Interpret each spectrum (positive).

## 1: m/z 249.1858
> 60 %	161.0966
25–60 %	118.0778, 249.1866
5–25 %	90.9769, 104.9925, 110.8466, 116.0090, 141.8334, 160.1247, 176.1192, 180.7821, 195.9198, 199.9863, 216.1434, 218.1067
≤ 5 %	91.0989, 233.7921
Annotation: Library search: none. Tentative formulas, best first: C16H25O2+, score 0.42. It comes off at 80 s.

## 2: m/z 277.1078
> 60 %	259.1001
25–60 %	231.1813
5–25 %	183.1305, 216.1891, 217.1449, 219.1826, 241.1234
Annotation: Composition C15H17O5+; not identified further. A better scan would help confirm this. It comes off at 145 s.

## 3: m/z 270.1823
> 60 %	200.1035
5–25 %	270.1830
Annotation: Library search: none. Tentative formulas, best first: C13H24N3O3+, score 0.12. It comes off at 167 s.

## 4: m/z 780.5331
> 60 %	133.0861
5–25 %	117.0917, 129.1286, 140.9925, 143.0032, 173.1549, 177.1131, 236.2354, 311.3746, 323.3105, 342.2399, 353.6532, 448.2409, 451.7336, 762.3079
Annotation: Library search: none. Formula: undetermined. Small ions: 133.0861 C6H13O3+, 117.0917 C6H13O2+. It comes off at 196 s.

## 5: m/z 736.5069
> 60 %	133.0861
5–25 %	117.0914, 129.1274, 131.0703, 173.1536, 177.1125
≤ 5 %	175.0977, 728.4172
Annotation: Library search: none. Formula: undetermined. Small ions: 133.0861 C6H13O3+, 131.0703 C6H11O3+, 129.1274 C8H17O+, 117.0914 C6H13O2+. It comes off at 197 s.

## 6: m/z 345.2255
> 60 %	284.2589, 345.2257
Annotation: Composition C16H34NaO6+; not identified further. This ion alone may not settle the call. It comes off at 222 s.

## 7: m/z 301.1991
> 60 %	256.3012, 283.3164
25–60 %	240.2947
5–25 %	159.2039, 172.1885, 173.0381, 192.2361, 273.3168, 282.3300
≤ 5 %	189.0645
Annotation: Composition C14H30NaO5+; not identified further. This ion alone may not settle the call. Some main peaks are unassigned, so the spectrum may be mixed. It comes off at 225 s.

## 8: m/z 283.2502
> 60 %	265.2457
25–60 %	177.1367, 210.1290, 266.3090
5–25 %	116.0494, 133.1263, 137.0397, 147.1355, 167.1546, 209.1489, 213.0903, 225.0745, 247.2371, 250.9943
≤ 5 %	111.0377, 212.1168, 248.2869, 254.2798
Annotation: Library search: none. Formula: undetermined. Small ions: 167.1546 C10H19N2+. It comes off at 257 s.

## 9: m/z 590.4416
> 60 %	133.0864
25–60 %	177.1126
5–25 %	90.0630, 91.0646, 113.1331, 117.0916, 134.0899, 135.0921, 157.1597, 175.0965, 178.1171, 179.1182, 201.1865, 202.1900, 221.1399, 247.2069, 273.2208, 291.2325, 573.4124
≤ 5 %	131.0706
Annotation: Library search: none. Formula: undetermined. Small ions: 133.0864 C6H13O3+, 117.0916 C6H13O2+, 113.1331 C8H17+. It comes off at 268 s.

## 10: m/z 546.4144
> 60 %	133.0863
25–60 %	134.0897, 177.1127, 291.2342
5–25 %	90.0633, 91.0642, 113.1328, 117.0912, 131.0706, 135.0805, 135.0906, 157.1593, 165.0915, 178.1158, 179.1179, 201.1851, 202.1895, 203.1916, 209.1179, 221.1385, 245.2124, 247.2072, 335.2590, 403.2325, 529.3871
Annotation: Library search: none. Formula: undetermined. Neutral losses: NH3 to 529.3871. Small ions: 165.0915 C10H13O2+, 157.1593 C10H21O+, 135.0805 C9H11O+, 133.0863 C6H13O3+, 131.0706 C6H11O3+, 117.0912 C6H13O2+, 113.1328 C8H17+. It comes off at 270 s.

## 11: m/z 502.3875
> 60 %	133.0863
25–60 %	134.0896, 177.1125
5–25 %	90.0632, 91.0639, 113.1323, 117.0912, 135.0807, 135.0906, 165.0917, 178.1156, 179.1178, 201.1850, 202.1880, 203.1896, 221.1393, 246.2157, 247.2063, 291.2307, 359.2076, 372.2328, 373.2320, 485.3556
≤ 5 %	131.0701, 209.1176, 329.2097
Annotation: Likely formula C24H50O9 ([M+NH4]+, ion C24H54NO9+). The selected precursor is its M+2 isotope peak. (p = 0.75). It comes off at 276 s.

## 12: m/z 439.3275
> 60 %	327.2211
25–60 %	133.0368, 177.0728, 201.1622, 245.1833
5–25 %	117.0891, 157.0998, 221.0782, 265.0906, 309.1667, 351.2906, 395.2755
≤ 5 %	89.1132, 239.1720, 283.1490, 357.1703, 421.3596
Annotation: Composition C22H47O8+; not identified further. A better scan would help confirm this. Some main peaks are unassigned, so the spectrum may be mixed. It comes off at 280 s.

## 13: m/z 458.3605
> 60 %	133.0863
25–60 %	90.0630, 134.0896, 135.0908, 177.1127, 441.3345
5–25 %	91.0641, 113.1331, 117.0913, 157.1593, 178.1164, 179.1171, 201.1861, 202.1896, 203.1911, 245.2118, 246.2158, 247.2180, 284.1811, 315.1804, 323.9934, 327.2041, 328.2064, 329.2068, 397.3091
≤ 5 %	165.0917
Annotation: Best ion formula, uncertain: C22H50NO8+. The selected precursor is its M+2 isotope peak. It comes off at 281 s.

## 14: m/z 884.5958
> 60 %	133.0863 [C6H13O3+], 233.1906 [C16H25O+], 277.2168 [C18H29O2+]
5–25 %	121.0650 [C8H9O+], 131.0707 [C6H11O3+], 147.0809 [C10H11O+], 149.0969 [C10H13O+], 163.1125 [C11H15O+], 165.0914 [C10H13O2+], 175.0961 [C8H15O4+], 177.1126 [C8H17O4+], 191.1071 [C12H15O2+], 209.1177 [C12H17O3+], 259.2063 [C18H27O+]
≤ 5 %	117.0909 [C6H13O2+], 247.2054 [C17H27O+]
Annotation: Likely formula C44H82O16 ([M+NH4]+, ion C44H86NO16+). (p = 0.72). It comes off at 326 s.
Structure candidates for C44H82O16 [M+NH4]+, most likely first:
  CC(C)(C)CC(C)(C)c1ccc(OCCOCCOCCOCCOCCOCCOCCOCCOCCOCCOCCOCCOCCOCCOCCO)cc1: 0.42
  CCCCCCCCc1ccc(OCCOCCOCCOCCOCCOCCOCCOCCOCCOCCOCCOCCOCCOCCOCCO)cc1: 0.12
  none of these: 0.46

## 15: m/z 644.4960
> 60 %	133.0863 [C6H13O3+]
25–60 %	177.1127 [C8H17O4+]
5–25 %	117.0913 [C6H13O2+]
≤ 5 %	97.1014 [C7H13+], 131.0708 [C6H11O3+], 257.2482 [C16H33O2+]
Annotation: [M+NH4]+ of C32H66O11; a weak lead is CCCCCCCCCCCCOCCOCCOCCOCCOCCOCCOCCOCCOCCOCCO or something close to it. Class: Organooxygen compounds. (p = 0.70). It comes off at 331 s.
Structure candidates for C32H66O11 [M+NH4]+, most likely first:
  CCCCCCCCCCCCOCCOCCOCCOCCOCCOCCOCCOCCOCCOCCO: 0.70
  none of these: 0.30

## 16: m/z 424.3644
> 60 %	133.0863
25–60 %	239.1494 [C10H23O6+]
5–25 %	151.0976 [C6H15O4+], 177.1125, 257.2476, 339.1564, 407.3401
≤ 5 %	195.1223 [C8H19O5+]
Annotation: Likely Laureth-5, CCCCCCCCCCCCOCCOCCOCCOCCOCCO or a close isomer (C22H46O6, [M+NH4]+). Class: Organooxygen compounds. (p = 0.75). It comes off at 334 s.
Structure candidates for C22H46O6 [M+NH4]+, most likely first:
  Laureth-5, CCCCCCCCCCCCOCCOCCOCCOCCOCCO: 0.75
  none of these: 0.25

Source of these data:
Species: Homo sapiens
MS platform: LTQ Orbitrap Velos
Strain: HEK293T
Material: cells
Time: 48 h
Treatment: viral protein NSP4 plasmid
Project: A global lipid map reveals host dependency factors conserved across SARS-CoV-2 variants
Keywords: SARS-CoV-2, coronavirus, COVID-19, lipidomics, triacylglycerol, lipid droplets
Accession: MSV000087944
